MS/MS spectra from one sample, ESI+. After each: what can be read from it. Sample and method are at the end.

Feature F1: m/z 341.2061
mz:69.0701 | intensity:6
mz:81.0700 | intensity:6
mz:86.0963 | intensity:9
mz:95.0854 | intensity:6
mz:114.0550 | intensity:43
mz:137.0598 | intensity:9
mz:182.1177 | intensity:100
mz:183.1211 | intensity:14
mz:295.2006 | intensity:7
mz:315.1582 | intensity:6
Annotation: Best ion formula, uncertain: C20H30NaO3+. This ion alone may not settle the call. Some main peaks are unassigned, so the spectrum may be mixed. Retention 3.5 min.

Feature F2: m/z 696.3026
mz:70.0654 | intensity:20 | ann:C4H8N+
mz:72.0810 | intensity:16 | ann:C4H10N+
mz:86.0964 | intensity:21 | ann:C5H12N+
mz:301.1536 | intensity:100
mz:302.1570 | intensity:19
mz:346.1911 | intensity:28
mz:408.1590 | intensity:29
mz:447.2148 | intensity:30
mz:571.2206 | intensity:19 | ann:C28H35N4O7S+
mz:572.2255 | intensity:19
Annotation: Ion C35H46N5O8S+, likely [M+H]+ of C35H45N5O8S; structure open. Class: Tetrapyrroles and derivatives. (p = 0.82). Retention 3.5 min.

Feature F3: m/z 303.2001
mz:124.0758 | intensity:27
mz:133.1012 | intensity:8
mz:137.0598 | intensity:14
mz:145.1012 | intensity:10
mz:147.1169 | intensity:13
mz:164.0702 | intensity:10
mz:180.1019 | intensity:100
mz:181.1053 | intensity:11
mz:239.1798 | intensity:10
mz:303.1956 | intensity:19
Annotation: No confident formula. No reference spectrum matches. Retention 3.5 min.

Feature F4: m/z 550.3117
mz:70.0654 | intensity:53 | ann:C4H8N+
mz:72.0810 | intensity:16 | ann:C4H10N+
mz:86.0964 | intensity:57 | ann:C5H12N+
mz:104.1070 | intensity:16 | ann:C5H14NO+
mz:120.0807 | intensity:19 | ann:C8H10N+
mz:126.0223 | intensity:15
mz:128.0342 | intensity:18 | ann:C5H6NO3+
mz:146.0452 | intensity:31 | ann:C5H8NO4+
mz:184.0737 | intensity:22 | ann:C5H15NO4P+
mz:550.3160 | intensity:100 | ann:C26H49NO9P+ (precursor)
Annotation: A weak lead: PC 18:1;O2, C26H50NO10P, [M+H-H2O]+. This scan alone may not settle the call. (p = 0.66). Retention 3.5 min.

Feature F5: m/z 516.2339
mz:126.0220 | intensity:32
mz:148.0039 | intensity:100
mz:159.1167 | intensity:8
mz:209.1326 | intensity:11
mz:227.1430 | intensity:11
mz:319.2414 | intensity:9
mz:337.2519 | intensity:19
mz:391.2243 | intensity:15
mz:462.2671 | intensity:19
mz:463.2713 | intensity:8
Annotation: Ranked ion formulas (unconfirmed): C24H39NO9P+ (86% of fragment height); C26H34N3O8+ (82% of fragment height). The first would be C24H38NO9P as [M+H]+. Assuming C24H39NO9P+: fragments: 391.2243 C19H36O6P+, 227.1430 C16H19O+, 209.1326 C16H17+, 159.1167 C12H15+. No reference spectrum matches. Retention 3.6 min.

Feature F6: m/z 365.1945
mz:95.0855 | intensity:35 | ann:C7H11+
mz:126.0220 | intensity:100
mz:267.1739 | intensity:42 | ann:C19H23O+ (CH6O5 lost)
mz:273.1843 | intensity:58 | ann:C18H25O2+ (C2H4O4 lost)
mz:285.1841 | intensity:65 | ann:C19H25O2+ (CH4O4 lost)
mz:301.1792 | intensity:34 | ann:C19H25O3+ (CH2O2 + H2O lost)
mz:319.1900 | intensity:68 | ann:C19H27O4+ (CH2O2 lost)
mz:330.1730 | intensity:93
mz:348.1835 | intensity:44
mz:365.1954 | intensity:41 | ann:C20H29O6+ (precursor)
Annotation: Best ion formula, uncertain: C20H29O6+. (p = 0.58). Retention 3.6 min.

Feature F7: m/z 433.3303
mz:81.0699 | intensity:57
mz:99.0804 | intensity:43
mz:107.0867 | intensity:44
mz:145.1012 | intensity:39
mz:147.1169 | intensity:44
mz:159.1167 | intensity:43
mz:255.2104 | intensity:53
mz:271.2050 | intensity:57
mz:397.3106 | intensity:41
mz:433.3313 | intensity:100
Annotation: Precursor loses 2 H2O to 397.3106. Low-mass fragments fit 159.1167 C12H15+, 147.1169 C11H15+, 145.1012 C11H13+, 107.0867 C8H11+, 81.0699 C6H9+. No confident formula. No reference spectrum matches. Retention 3.6 min.

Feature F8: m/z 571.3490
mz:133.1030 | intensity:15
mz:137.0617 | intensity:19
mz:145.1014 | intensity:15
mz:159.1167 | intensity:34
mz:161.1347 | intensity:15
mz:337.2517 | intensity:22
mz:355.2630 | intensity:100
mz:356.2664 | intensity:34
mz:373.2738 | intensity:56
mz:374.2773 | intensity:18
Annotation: Low-mass fragments fit 159.1167 C12H15+, 145.1014 C11H13+. No confident formula. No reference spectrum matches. Retention 3.6 min.

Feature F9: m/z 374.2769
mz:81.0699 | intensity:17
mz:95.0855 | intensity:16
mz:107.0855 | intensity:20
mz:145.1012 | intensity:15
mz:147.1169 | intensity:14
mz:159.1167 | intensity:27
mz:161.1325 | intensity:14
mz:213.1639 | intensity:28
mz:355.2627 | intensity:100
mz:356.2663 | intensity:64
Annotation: The ion is C24H37O3+. What was isolated is the M+1 isotope of that ion. (p = 0.98). Retention 3.6 min.

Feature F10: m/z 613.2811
mz:126.0220 | intensity:52 | ann:C2H8NO3S+
mz:126.0550 | intensity:48 | ann:C6H8NO2+
mz:204.0867 | intensity:38
mz:209.1325 | intensity:21
mz:227.1432 | intensity:19 | ann:C16H19O+
mz:319.2415 | intensity:28
mz:337.2518 | intensity:57
mz:462.2672 | intensity:100
mz:463.2704 | intensity:33
mz:480.2781 | intensity:51
Annotation: Tentatively 3-Sulfocholyltaurine, CC(CCC(=O)NCCS(=O)(=O)O)C1CCC2C3C(O)CC4CC(OS(=O)(=O)O)CCC4(C)C3CC(O)C12C or a related isomer (C26H45NO10S2, [M+NH4]+). Class: Steroids and steroid derivatives. (p = 0.52). Retention 3.6 min.
Ranked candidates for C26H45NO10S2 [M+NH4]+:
3-Sulfocholyltaurine, CC(CCC(=O)NCCS(=O)(=O)O)C1CCC2C3C(O)CC4CC(OS(=O)(=O)O)CCC4(C)C3CC(O)C12C: 0.28
CC(CCC(=O)NCCS(=O)(=O)O)C1CCC2C3C(OS(=O)(=O)O)CC4CC(O)CCC4(C)C3CC(O)C12C: 0.14
CC(CCC(=O)NCCS(=O)(=O)O)C1CCC2C3C(O)CC4CC(O)CCC4(C)C3CC(OS(=O)(=O)O)C12C (in silico): 0.03
other: 0.55

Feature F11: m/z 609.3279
mz:124.0757 | intensity:11 | ann:C7H10NO+
mz:180.1018 | intensity:100 | ann:C10H14NO2+
mz:181.1052 | intensity:11
mz:303.1692 | intensity:41 | ann:C17H23N2O3+
mz:304.1724 | intensity:8
mz:317.1487 | intensity:3
Annotation: Best ion formula, uncertain: C33H45N4O7+. Class: Tetrapyrroles and derivatives. (p = 0.87). Retention 3.6 min.

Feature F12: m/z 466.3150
mz:76.0395 | intensity:100 | ann:C2H6NO2+
mz:76.0759 | intensity:30 | ann:C3H10NO+
mz:95.0854 | intensity:24 | ann:C7H11+
mz:159.1168 | intensity:35 | ann:C12H15+
mz:161.1324 | intensity:28 | ann:C12H17+
mz:319.2415 | intensity:24 | ann:C24H31+
mz:337.2521 | intensity:47 | ann:C24H33O+
mz:355.2631 | intensity:23 | ann:C24H35O2+
mz:412.2924 | intensity:28
mz:430.3029 | intensity:29
Annotation: Likely glycohyocholic acid, CC(CCC(=O)NCC(=O)O)C1CCC2C3C(O)C(O)C4CC(O)CCC4(C)C3CCC12C or a close isomer (C26H43NO6, [M+H]+). Class: Steroids and steroid derivatives. (p = 0.75). Retention 3.6 min.

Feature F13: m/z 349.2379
mz:81.0700 | intensity:67 | ann:C6H9+
mz:126.0220 | intensity:63
mz:147.1169 | intensity:46 | ann:C11H15+
mz:149.1325 | intensity:56 | ann:C11H17+
mz:161.1323 | intensity:72 | ann:C12H17+
mz:285.1227 | intensity:57
mz:285.1888 | intensity:58
mz:303.1949 | intensity:48 | ann:C19H27O3+ (C2H6O lost)
mz:313.2147 | intensity:93 | ann:C21H29O2+ (2 H2O lost)
mz:331.2320 | intensity:100
Annotation: The ion is C21H33O4+. (p = 1.00). Retention 3.6 min.

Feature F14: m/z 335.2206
mz:81.0700 | intensity:52 | ann:C6H9+
mz:95.0854 | intensity:56 | ann:C7H11+
mz:107.0855 | intensity:49 | ann:C8H11+
mz:109.1013 | intensity:49 | ann:C8H13+
mz:147.1169 | intensity:50 | ann:C11H15+
mz:253.1947 | intensity:50 | ann:C19H25+ (CH6O4 lost)
mz:271.1733 | intensity:61
mz:271.2092 | intensity:85
mz:289.2197 | intensity:51
mz:317.2161 | intensity:100
Annotation: Ion C20H31O4+, likely [M+H]+ of C20H30O4; structure open. (p = 0.82). Retention 3.6 min.
Ranked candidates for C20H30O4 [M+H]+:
C=CC1(C)CC(O)C2(CCC3C(C)(C(=O)O)CCCC3(C)C2=O)C1: 0.22
CC1(C(=O)O)CCCC2(C)C3CCC4CC3(CCC12)CC4C(=O)O: 0.14
CC1(CCO)CCC2C(=CC3OC(=O)C4(C)CCCC2(C)C34)C1O: 0.04
Agathic acid, C=C1CCC2C(C)(C(=O)O)CCCC2(C)C1CCC(C)=CC(=O)O: 0.03
other: 0.57

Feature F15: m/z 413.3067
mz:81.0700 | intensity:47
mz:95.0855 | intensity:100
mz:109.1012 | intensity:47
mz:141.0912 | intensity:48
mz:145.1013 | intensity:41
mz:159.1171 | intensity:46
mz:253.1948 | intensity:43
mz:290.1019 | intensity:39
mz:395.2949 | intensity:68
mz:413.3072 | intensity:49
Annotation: Precursor loses H2O to 395.2949. Low-mass fragments fit 159.1171 C12H15+, 145.1013 C11H13+, 109.1012 C8H13+, 95.0855 C7H11+, 81.0700 C6H9+. No confident formula. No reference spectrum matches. Retention 3.6 min.

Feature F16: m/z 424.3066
mz:159.1168 | intensity:13 | ann:C12H15+
mz:165.0910 | intensity:13 | ann:C10H13O2+
mz:213.1639 | intensity:14 | ann:C16H21+
mz:325.2519 | intensity:14 | ann:C23H33O+ (CH9NO4 lost)
mz:335.2368 | intensity:20 | ann:C24H31O+ (H11NO4 lost)
mz:353.2472 | intensity:78 | ann:C24H33O2+ (H9NO3 lost)
mz:354.2508 | intensity:24
mz:371.2579 | intensity:100 | ann:C24H35O3+ (2 H2O + NH3 lost)
mz:372.2614 | intensity:28
mz:389.2687 | intensity:39 | ann:C24H37O4+ (H2O + NH3 lost)
Annotation: Likely 3-alpha-7-beta-12-keto, CC(CCC(=O)O)C1CCC2C3C(O)CC4CC(O)CCC4(C)C3CC(=O)C12C or a close isomer (C24H38O5, [M+NH4]+). Class: Steroids and steroid derivatives. (p = 0.85). Retention 3.7 min.
Ranked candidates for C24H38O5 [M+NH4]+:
3-alpha-7-beta-12-keto, CC(CCC(=O)O)C1CCC2C3C(O)CC4CC(O)CCC4(C)C3CC(=O)C12C: 0.47
CC(CCC(=O)O)C1CCC2C3C(=O)C(O)C4CC(O)CCC4(C)C3CCC12C: 0.05
3alpha,12beta-Dihydroxy-11-oxo-5beta-cholan-24-oic Acid, CC(CCC(=O)O)C1CCC2C3CCC4CC(O)CCC4(C)C3C(=O)C(O)C12C: 0.04
CC(CCC(=O)O)C1CCC2C3OC(=O)CC4CC(O)CCC4(C)C3CCC12C: 0.03
CC(CCC(=O)O)C1CC(=O)C2C3CCC4CC(O)CCC4(C)C3CC(O)C12C: 0.03
other: 0.38

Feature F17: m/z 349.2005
mz:126.0236 | intensity:31
mz:166.0862 | intensity:30
mz:257.1895 | intensity:63 | ann:C18H25O+ (C2H4O4 lost)
mz:285.1849 | intensity:40 | ann:C19H25O2+ (CH2O2 + H2O lost)
mz:287.2047 | intensity:28
mz:303.1951 | intensity:43 | ann:C19H27O3+ (CH2O2 lost)
mz:331.1952 | intensity:100
mz:331.2305 | intensity:30
mz:332.1984 | intensity:29
mz:349.2003 | intensity:31 | ann:C20H29O5+ (precursor)
Annotation: Ion C20H29O5+, likely [M+H]+ of C20H28O5; structure open. (p = 0.95). Retention 3.7 min.
Ranked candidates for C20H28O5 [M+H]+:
Gibberellin A14, C=C1CC23CC1CCC2C1(C)CCC(O)C(C)(C(=O)O)C1C3C(=O)O: 0.23
other: 0.77

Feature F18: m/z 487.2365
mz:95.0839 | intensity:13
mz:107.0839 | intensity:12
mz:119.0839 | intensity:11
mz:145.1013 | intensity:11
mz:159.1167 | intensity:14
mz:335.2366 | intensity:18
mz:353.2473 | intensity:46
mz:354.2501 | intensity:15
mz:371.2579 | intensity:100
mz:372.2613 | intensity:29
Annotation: The ion is C24H39O8S+. This scan alone may not settle the call. Retention 3.7 min.

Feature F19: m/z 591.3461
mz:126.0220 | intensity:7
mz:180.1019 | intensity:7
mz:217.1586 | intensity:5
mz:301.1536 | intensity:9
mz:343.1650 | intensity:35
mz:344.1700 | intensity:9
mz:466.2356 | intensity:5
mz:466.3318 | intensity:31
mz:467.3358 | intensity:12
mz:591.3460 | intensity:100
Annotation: No confident formula. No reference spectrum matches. Retention 3.7 min.

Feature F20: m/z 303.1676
mz:95.0855 | intensity:3
mz:124.0758 | intensity:25 | ann:C7H10NO+
mz:137.0599 | intensity:8 | ann:C8H9O2+
mz:138.0916 | intensity:4
mz:164.0704 | intensity:7 | ann:C9H10NO2+
mz:173.1325 | intensity:4 | ann:C13H17+
mz:180.1019 | intensity:100 | ann:C10H14NO2+
mz:181.1054 | intensity:12
mz:213.1637 | intensity:5 | ann:C16H21+ (CH2N2O3 lost)
mz:287.1996 | intensity:5
Annotation: Ion C17H23N2O3+, likely [M+H]+ of C17H22N2O3; structure open. (p = 0.72). Retention 3.7 min.

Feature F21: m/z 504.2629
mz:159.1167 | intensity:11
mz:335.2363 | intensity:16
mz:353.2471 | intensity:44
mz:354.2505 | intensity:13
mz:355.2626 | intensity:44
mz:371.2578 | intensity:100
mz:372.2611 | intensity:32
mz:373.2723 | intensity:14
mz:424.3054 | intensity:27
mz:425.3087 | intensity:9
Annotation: The ion is C24H42NO8S+. This scan alone may not settle the call. Retention 3.7 min.

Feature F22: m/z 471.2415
mz:95.0854 | intensity:21 | ann:C7H11+
mz:105.0698 | intensity:21 | ann:C8H9+
mz:133.1013 | intensity:22 | ann:C10H13+
mz:145.1012 | intensity:21 | ann:C11H13+
mz:147.1168 | intensity:26 | ann:C11H15+
mz:159.1167 | intensity:35 | ann:C12H15+
mz:161.1323 | intensity:20 | ann:C12H17+
mz:337.2518 | intensity:34
mz:355.2628 | intensity:100
mz:356.2663 | intensity:29
Annotation: Best ion formula, uncertain: C24H39O7S+. Class: Steroids and steroid derivatives. (p = 0.74). Retention 3.7 min.

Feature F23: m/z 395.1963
mz:120.0808 | intensity:7 | ann:C8H10N+
mz:124.0758 | intensity:17 | ann:C7H10NO+
mz:198.0914 | intensity:4 | ann:C13H12NO+
mz:212.1071 | intensity:6 | ann:C14H14NO+
mz:226.1223 | intensity:8 | ann:C15H16NO+
mz:270.1118 | intensity:5 | ann:C16H16NO3+
mz:271.1197 | intensity:100 | ann:C16H17NO3+•
mz:272.1264 | intensity:80 | ann:C16H18NO3+
mz:273.1303 | intensity:13
mz:395.1966 | intensity:43 | ann:C23H27N2O4+ (precursor)
Annotation: Best ion formula, uncertain: C23H27N2O4+. (p = 0.81). Retention 3.7 min.

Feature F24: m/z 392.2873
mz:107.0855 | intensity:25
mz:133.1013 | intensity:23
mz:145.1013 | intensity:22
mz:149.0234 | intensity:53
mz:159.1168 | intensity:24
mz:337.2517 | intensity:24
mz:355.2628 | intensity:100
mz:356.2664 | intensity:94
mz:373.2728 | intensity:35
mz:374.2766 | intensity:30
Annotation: The ion is C24H39O4+. Class: Steroids and steroid derivatives. What was isolated is the M+1 isotope of that ion. (p = 0.97). Retention 3.7 min.

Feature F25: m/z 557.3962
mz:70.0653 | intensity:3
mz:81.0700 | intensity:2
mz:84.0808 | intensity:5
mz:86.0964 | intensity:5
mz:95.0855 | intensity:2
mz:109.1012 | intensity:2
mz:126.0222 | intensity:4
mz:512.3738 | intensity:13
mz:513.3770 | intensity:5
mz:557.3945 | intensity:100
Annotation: Precursor loses CH3NO to 512.3738. Low-mass fragments fit 109.1012 C8H13+, 95.0855 C7H11+, 86.0964 C5H12N+, 84.0808 C5H10N+, 81.0700 C6H9+, 70.0653 C4H8N+. No confident formula. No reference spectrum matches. Retention 3.7 min.

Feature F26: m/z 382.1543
mz:182.0496 | intensity:64 | ann:C6H8N5S+
mz:183.0535 | intensity:4
mz:194.0497 | intensity:31
mz:250.1117 | intensity:100 | ann:C11H16N5S+ (*n1cnc2c(NCC=C(C)C)nc(SC)nc21)
mz:251.1143 | intensity:16
mz:273.1842 | intensity:5
mz:283.1689 | intensity:5
mz:301.1796 | intensity:8
mz:347.1848 | intensity:6
mz:382.1542 | intensity:43 | ann:C16H24N5O4S+ (precursor)
Annotation: [M+H]+ of C16H23N5O4S, probably CSc1nc(NCC=C(C)C)c2ncn(C3OC(CO)C(O)C3O)c2n1. Class: Purine nucleosides. (p = 0.73). Retention 3.7 min.
Ranked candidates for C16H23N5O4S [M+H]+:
CSc1nc(NCC=C(C)C)c2ncn(C3OC(CO)C(O)C3O)c2n1: 0.73
other: 0.27

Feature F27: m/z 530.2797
mz:70.0653 | intensity:32
mz:81.0699 | intensity:37 | ann:C6H9+
mz:86.0964 | intensity:45
mz:95.0856 | intensity:41 | ann:C7H11+
mz:109.1011 | intensity:42 | ann:C8H13+
mz:124.0427 | intensity:51
mz:147.1170 | intensity:39 | ann:C11H15+
mz:159.1168 | intensity:48 | ann:C12H15+
mz:355.2625 | intensity:100
mz:397.3122 | intensity:35
Annotation: Best ion formula, uncertain: C22H44NO13+. This spectrum alone may not be enough to confirm it. (p = 0.62). Retention 3.7 min.

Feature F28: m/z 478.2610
mz:81.0700 | intensity:13 | ann:C6H9+
mz:88.0393 | intensity:14 | ann:C3H6NO2+
mz:90.0549 | intensity:45 | ann:C3H8NO2+
mz:95.0855 | intensity:13 | ann:C7H11+
mz:107.0855 | intensity:13 | ann:C8H11+
mz:126.0220 | intensity:66 | ann:C2H8NO3S+
mz:159.1166 | intensity:16 | ann:C12H15+
mz:335.2356 | intensity:15 | ann:C24H31O+
mz:337.2520 | intensity:28 | ann:C24H33O+
mz:478.2618 | intensity:100 | ann:C26H40NO5S+ (precursor)
Annotation: Likely CC(CCC(=O)NCCS(=O)(=O)O)C1CCC2C3C(O)CC4CC(=O)CCC4(C)C3CC(O)C12C or a close isomer (C26H43NO7S, [M+H-2H2O]+). Class: Steroids and steroid derivatives. This scan alone may not settle the call. (p = 0.75). Retention 3.7 min.

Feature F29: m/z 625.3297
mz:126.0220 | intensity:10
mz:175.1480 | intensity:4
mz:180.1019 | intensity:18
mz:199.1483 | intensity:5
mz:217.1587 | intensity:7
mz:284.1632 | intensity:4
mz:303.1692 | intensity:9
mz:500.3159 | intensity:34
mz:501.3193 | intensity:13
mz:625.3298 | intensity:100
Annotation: No confident formula. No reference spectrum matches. Retention 3.8 min.

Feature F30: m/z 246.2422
mz:57.0703 | intensity:2 | ann:C4H9+
mz:70.0654 | intensity:3
mz:88.0757 | intensity:8
mz:102.0924 | intensity:3
mz:106.0863 | intensity:7
mz:124.0870 | intensity:17
mz:215.1224 | intensity:2
mz:224.1243 | intensity:10
mz:228.2320 | intensity:5 | ann:C14H30NO+ (H2O lost)
mz:246.2423 | intensity:100 | ann:C14H32NO2+ (precursor)
Annotation: The ion is C14H32NO2+. Class: Fatty Acyls. (p = 1.00). Retention 3.8 min.

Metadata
Organism or sample type: Mus musculus
Acquired on: Q-Exactive
Preparation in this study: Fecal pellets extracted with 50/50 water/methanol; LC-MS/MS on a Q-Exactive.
Treatment: intermittent hypoxia (IHH)
Setting: In chamber
Latitude and longitude as deposited: 32.84 N, 117.26 W
Time: collection 12
Cage: 1
Genotype: LDLR knockout
Dose: 8 weeks
Extract: 50/50 water/methanol
Medium: high-fat diet
Material: feces
Title: Mouse Fecal Metabolites
